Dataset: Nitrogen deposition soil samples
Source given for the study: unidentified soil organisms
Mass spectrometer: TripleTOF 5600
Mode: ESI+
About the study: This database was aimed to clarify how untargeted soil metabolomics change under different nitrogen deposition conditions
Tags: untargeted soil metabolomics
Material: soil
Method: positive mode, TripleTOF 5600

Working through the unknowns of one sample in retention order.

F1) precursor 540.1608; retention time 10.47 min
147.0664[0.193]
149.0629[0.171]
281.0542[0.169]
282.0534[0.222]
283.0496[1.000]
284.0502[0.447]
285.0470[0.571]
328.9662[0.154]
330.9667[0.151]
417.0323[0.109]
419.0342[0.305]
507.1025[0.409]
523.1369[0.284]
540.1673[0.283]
Mass differences fit NH3 to 523.1369.

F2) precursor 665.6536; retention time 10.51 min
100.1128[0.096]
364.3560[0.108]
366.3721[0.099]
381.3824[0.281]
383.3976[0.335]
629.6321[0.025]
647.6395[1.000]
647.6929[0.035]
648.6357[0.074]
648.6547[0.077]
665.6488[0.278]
Likely formula C42H84N2O3 ([M+H]+, ion C42H85N2O3+).

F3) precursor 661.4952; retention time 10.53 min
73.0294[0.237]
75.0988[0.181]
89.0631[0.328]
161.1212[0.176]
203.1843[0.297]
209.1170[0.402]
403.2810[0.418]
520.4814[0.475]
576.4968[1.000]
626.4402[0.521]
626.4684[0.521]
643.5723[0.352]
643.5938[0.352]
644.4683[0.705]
Mass differences fit NH3 to 644.4683. Fragments with one fitting formula: 73.0294 C3H5O2+.

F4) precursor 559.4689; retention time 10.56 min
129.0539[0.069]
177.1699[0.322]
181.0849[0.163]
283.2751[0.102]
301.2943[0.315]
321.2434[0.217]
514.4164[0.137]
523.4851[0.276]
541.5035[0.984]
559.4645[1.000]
Ion formula probably C34H64NaO4+. This ion alone may not settle the call.

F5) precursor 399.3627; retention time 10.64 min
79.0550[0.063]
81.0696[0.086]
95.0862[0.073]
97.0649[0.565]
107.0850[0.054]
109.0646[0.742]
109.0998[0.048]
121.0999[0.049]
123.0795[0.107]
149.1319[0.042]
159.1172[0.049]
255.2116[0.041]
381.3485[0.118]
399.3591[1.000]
Ranked ion formulas (unconfirmed): C28H47O+ 0.93. Assuming C28H47O+: fragments: 255.2116 C19H27+, 159.1172 C12H15+, 149.1319 C11H17+, 123.0795 C8H11O+, 109.0646 C7H9O+, 107.0850 C8H11+, 97.0649 C6H9O+, 95.0862 C7H11+, 81.0696 C6H9+, 79.0550 C6H7+.

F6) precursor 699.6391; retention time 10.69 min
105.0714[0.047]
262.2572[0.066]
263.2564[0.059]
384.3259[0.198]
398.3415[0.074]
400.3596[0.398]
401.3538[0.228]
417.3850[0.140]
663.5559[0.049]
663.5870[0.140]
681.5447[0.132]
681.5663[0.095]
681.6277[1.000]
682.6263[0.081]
Mass differences fit H2O to 681.6277. Ranked ion formulas (unconfirmed): C45H83N2O3+ 0.86. Top candidate: [M+H]+ of C45H82N2O3. Assuming C45H83N2O3+: main product ions: 681.6277 C45H81N2O2+, 417.3850 C27H49N2O+, 401.3538 C26H45N2O+, 400.3596 C27H46NO+, 398.3415 C27H44NO+, 384.3259 C26H42NO+.

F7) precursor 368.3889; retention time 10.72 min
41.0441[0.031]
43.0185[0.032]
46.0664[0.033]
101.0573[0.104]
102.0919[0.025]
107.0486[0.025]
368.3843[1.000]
Fragments with one fitting formula: 102.0919 C5H12NO+, 43.0185 C2H3O+.

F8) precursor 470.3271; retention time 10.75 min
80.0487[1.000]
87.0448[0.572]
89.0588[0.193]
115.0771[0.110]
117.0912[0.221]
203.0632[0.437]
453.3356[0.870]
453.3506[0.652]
Fragments with one fitting formula: 89.0588 C4H9O2+, 87.0448 C4H7O2+. Possible markers: 89.0588 (polyethylene glycol unit).
